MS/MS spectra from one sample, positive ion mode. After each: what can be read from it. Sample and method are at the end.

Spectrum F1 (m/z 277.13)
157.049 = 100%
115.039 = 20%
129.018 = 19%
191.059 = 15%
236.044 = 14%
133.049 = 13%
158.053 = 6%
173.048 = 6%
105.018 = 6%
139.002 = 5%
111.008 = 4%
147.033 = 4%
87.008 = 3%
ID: Small ions: 133.049 C5H9O4+, 129.018 C5H5O4+, 115.039 C5H7O3+, 105.018 C3H5O4+. Formula: undetermined. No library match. Observed at 32.8 min.

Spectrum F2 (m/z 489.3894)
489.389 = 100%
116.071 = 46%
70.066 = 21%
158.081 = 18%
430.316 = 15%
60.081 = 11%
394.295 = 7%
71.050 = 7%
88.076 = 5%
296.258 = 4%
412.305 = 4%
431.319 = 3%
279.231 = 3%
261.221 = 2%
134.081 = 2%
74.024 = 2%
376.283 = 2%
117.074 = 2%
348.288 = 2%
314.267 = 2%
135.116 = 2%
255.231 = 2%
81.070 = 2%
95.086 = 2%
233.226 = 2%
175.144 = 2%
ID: Small ions: 158.081 C7H12NO3+, 134.081 C5H12NO3+, 116.071 C5H10NO2+. Formula: undetermined. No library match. Observed at 32.8 min.

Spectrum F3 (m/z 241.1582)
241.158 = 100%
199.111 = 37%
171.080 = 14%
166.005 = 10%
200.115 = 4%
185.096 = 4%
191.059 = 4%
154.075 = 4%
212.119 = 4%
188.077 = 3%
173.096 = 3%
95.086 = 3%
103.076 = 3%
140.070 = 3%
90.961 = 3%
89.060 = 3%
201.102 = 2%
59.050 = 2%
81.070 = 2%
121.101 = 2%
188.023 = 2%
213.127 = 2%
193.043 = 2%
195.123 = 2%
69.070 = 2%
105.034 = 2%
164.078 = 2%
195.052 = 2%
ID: Small ions: 121.101 C9H13+, 95.086 C7H11+. Formula: undetermined. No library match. Observed at 32.8 min.

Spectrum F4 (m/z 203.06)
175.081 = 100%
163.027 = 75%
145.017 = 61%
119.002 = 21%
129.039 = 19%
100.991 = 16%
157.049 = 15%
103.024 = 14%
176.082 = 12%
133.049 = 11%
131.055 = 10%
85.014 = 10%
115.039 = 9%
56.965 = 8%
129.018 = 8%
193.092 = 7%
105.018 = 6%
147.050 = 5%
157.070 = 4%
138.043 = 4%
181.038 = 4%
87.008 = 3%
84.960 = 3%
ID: Formula: undetermined. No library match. Observed at 32.8 min.

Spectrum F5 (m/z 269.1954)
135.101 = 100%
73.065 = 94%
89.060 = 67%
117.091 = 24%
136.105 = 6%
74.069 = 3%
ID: The ion at 135.101 would be the monomer if this is a proton-bound dimer. Small ions: 135.101 C6H15O3+. Formula: undetermined. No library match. Observed at 32.9 min.

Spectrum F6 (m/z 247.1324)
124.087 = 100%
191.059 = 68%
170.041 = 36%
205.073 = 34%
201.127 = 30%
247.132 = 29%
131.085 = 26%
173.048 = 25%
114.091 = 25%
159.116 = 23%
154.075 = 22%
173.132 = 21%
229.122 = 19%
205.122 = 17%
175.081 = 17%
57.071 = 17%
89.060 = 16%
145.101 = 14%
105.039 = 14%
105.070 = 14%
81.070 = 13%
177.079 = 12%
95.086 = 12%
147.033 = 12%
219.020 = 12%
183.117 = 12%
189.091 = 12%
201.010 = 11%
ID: Small ions: 173.132 C13H17+, 159.116 C12H15+, 145.101 C11H13+, 131.085 C10H11+, 124.087 C6H10N3+, 114.091 C6H12NO+, 105.070 C8H9+, 95.086 C7H11+, 89.060 C4H9O2+. Commonly read as 89.060 (polyethylene glycol unit), though other structures fit. Formula: undetermined. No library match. Observed at 32.9 min.

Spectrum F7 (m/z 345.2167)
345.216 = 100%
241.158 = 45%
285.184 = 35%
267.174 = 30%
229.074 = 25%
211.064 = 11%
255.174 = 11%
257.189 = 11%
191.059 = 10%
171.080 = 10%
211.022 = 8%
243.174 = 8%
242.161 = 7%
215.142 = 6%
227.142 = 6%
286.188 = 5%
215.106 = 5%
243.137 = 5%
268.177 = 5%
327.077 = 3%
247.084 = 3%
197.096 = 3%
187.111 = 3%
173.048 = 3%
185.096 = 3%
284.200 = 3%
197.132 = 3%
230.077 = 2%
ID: Small ions: 171.080 C12H11O+. Formula: undetermined. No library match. Observed at 32.9 min.

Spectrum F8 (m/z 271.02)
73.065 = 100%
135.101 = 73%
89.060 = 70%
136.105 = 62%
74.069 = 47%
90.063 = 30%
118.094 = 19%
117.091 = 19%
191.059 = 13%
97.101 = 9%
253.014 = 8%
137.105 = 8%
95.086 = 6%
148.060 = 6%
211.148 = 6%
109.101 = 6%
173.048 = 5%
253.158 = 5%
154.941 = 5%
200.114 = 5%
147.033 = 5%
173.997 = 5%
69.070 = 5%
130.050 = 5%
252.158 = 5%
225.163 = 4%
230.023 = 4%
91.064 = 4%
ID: Formula: undetermined. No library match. Observed at 32.9 min.

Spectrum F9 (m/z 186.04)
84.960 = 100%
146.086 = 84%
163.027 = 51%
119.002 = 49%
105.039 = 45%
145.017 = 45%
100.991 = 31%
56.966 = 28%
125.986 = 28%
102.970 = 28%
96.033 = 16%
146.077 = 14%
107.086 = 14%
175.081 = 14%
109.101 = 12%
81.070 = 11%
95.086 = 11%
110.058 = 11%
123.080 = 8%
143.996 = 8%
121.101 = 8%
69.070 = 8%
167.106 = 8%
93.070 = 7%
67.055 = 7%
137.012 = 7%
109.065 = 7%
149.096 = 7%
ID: Formula: undetermined. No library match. Observed at 32.9 min.

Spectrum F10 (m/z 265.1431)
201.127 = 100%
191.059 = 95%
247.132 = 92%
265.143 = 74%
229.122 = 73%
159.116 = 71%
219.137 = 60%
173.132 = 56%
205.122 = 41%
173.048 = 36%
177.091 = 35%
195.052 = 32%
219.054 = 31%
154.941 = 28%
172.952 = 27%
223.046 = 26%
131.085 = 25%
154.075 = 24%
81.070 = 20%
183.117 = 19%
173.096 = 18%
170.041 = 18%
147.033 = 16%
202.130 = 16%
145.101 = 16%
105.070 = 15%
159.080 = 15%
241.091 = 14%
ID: Small ions: 173.132 C13H17+, 159.116 C12H15+, 145.101 C11H13+, 131.085 C10H11+, 105.070 C8H9+. Formula: undetermined. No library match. Observed at 32.9 min.

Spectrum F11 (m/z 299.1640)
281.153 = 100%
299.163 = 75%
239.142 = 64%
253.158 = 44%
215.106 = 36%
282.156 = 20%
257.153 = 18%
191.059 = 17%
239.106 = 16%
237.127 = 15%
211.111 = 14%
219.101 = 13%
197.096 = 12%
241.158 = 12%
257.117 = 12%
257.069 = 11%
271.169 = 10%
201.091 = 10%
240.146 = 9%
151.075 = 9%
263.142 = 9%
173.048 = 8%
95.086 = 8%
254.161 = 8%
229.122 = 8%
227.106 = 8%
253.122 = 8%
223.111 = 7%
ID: Likely calcium adduct ion: CaC11H28N2O3Na+. Observed at 32.9 min.

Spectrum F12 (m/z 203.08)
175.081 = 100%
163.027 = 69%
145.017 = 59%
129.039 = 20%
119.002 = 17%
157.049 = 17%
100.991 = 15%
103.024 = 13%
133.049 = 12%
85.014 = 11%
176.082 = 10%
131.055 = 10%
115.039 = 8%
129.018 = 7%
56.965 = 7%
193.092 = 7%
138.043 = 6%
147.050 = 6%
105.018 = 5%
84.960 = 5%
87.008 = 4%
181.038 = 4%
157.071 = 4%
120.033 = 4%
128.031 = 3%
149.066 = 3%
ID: Small ions: 157.049 C7H9O4+, 133.049 C5H9O4+, 129.018 C5H5O4+. Formula: undetermined. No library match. Observed at 32.9 min.

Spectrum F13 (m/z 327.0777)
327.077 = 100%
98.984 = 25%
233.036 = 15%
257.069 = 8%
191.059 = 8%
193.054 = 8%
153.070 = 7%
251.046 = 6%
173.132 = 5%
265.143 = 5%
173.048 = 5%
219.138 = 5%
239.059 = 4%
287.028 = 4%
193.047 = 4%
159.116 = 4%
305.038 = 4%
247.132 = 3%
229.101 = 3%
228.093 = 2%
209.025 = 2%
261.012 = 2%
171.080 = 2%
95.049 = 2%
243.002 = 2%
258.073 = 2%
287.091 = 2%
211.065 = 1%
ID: Small ions: 95.049 C6H7O+. Formula: undetermined. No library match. Observed at 33.0 min.

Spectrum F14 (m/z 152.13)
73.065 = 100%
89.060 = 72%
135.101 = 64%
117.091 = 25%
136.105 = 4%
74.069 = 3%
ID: Formula: undetermined. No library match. Observed at 33.0 min.

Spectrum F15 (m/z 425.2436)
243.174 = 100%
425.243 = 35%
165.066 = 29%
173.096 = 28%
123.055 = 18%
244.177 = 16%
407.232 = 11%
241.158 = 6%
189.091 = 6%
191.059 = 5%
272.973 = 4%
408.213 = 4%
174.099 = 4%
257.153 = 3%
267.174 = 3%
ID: Small ions: 123.055 C6H7N2O+. Formula: undetermined. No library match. Observed at 33.0 min.

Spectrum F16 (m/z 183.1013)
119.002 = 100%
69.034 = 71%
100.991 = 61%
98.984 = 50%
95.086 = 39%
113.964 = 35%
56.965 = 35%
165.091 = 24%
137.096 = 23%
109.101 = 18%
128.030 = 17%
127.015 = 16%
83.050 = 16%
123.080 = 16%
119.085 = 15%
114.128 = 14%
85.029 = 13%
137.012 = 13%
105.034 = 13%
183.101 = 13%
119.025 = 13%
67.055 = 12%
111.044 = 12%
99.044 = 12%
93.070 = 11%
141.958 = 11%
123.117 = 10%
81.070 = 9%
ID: Small ions: 137.096 C9H13O+, 123.117 C9H15+, 123.080 C8H11O+, 119.085 C9H11+, 111.044 C6H7O2+, 109.101 C8H13+, 99.044 C5H7O2+, 95.086 C7H11+, 93.070 C7H9+, 85.029 C4H5O2+. Formula: undetermined. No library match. Observed at 33.0 min.

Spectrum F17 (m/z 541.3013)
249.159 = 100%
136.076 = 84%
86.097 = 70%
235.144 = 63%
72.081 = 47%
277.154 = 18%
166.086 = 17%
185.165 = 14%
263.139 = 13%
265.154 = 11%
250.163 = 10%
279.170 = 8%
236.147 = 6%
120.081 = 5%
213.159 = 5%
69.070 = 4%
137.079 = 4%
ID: Small ions: 166.086 C9H12NO2+, 136.076 C8H10NO+, 120.081 C8H10N+. Commonly read as 136.076 (tyrosine immonium), though other structures fit. Formula: undetermined. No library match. Observed at 33.0 min.

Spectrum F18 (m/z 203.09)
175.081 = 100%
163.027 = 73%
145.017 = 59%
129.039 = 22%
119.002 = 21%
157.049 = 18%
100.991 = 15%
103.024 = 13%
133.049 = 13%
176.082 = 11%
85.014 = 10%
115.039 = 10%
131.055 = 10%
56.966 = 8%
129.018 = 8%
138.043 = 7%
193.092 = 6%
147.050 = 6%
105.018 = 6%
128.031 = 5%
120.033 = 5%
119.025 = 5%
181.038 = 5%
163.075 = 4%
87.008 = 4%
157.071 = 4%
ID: Small ions: 157.049 C7H9O4+, 133.049 C5H9O4+, 129.018 C5H5O4+, 115.039 C5H7O3+, 105.018 C3H5O4+. Formula: undetermined. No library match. Observed at 33.0 min.

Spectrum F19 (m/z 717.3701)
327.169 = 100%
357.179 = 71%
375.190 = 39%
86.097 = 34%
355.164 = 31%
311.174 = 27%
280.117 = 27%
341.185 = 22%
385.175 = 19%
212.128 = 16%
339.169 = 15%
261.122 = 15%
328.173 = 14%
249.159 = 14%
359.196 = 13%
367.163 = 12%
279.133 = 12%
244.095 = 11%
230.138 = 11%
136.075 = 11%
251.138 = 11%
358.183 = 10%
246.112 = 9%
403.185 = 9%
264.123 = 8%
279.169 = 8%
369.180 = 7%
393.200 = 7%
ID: Small ions: 136.075 C8H10NO+, 86.097 C5H12N+. Commonly read as 86.097 (leucine or isoleucine immonium), though other structures fit. Formula: undetermined. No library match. Observed at 33.1 min.

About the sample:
Sample origin: Aspergillus wentii
Mass spectrometer: Q Exactive
Study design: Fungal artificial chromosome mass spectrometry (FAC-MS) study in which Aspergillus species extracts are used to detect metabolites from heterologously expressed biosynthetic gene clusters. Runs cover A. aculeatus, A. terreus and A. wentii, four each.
Dataset: FAC-MS A terreus
